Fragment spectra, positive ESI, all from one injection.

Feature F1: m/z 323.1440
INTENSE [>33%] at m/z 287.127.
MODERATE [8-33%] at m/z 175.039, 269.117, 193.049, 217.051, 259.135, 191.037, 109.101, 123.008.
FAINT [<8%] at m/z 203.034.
Small ions: 109.101 C8H13+. RT 4.6 min.

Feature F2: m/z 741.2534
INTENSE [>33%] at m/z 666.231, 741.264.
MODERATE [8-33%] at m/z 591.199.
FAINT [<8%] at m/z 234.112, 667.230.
Candidate ion formulas, none certain: C29H45N2O20+ (100% of fragment height). RT 4.5 min.

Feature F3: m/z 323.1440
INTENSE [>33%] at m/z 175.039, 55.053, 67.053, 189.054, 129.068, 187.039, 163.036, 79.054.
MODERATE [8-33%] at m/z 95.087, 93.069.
Small ions: 93.069 C7H9+, 79.054 C6H7+, 55.053 C4H7+. RT 4.5 min.

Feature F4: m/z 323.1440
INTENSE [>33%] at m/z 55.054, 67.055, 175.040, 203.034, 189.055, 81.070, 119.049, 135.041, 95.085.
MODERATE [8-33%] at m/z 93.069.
Small ions: 95.085 C7H11+, 93.069 C7H9+, 81.070 C6H9+, 67.055 C5H7+, 55.054 C4H7+. RT 4.5 min.

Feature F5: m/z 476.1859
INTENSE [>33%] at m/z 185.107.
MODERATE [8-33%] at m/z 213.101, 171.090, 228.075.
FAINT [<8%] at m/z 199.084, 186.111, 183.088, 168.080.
Candidate ion formulas, none certain: C19H30N3O11+ (94% of fragment height). RT 4.5 min.

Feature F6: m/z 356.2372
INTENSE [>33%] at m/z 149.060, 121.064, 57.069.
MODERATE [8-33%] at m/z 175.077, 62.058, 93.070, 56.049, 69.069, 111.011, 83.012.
Small ions: 93.070 C7H9+, 83.012 C4H3O2+, 57.069 C4H9+, 56.049 C3H6N+. Candidate ion formulas, none certain: C16H39NO3PS+ (76% of fragment height). RT 4.6 min.

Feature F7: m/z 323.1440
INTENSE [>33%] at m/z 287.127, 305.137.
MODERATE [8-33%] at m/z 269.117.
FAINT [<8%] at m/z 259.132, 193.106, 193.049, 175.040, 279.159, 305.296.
Candidate ion formulas, none certain: C15H24NaO6+ (58% of fragment height). RT 4.6 min.

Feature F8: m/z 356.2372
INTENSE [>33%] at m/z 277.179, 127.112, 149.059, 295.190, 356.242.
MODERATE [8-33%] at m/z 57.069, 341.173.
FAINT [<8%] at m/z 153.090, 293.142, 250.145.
Small ions: 127.112 C8H15O+, 57.069 C4H9+. RT 4.6 min.

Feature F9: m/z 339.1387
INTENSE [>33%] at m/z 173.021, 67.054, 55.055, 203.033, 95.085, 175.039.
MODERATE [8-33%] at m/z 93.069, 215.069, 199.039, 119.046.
Small ions: 95.085 C7H11+, 93.069 C7H9+, 67.054 C5H7+, 55.055 C4H7+. RT 4.5 min.

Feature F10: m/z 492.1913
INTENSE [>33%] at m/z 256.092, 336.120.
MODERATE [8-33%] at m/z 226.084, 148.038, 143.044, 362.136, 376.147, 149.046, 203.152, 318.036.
Small ions: 143.044 C5H7N2O3+. RT 4.5 min.

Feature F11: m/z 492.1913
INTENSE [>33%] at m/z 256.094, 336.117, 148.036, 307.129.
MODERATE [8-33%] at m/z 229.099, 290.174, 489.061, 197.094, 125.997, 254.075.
Unknown. RT 4.5 min.

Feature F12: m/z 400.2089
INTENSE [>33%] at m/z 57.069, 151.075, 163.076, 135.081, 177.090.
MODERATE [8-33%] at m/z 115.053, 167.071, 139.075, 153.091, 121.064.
Small ions: 135.081 C9H11O+, 57.069 C4H9+. RT 4.5 min.

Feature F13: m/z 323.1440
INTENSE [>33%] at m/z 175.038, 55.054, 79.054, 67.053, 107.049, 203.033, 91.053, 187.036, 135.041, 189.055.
Small ions: 79.054 C6H7+, 55.054 C4H7+. RT 4.6 min.

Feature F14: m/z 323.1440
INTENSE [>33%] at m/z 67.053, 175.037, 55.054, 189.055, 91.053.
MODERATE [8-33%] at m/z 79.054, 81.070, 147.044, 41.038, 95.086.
Small ions: 95.086 C7H11+, 91.053 C7H7+, 81.070 C6H9+, 79.054 C6H7+, 55.054 C4H7+, 41.038 C3H5+. Possible markers: 91.053 (benzyl or tropylium). RT 4.5 min.

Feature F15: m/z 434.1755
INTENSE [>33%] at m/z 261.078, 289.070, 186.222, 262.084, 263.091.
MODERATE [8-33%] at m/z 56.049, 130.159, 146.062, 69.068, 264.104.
Small ions: 130.159 C8H20N+, 56.049 C3H6N+. RT 4.5 min.

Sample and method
Sample origin: Penicillium atrosanguineum
MS platform: 6545 Q-TOF LC/MS
Preparation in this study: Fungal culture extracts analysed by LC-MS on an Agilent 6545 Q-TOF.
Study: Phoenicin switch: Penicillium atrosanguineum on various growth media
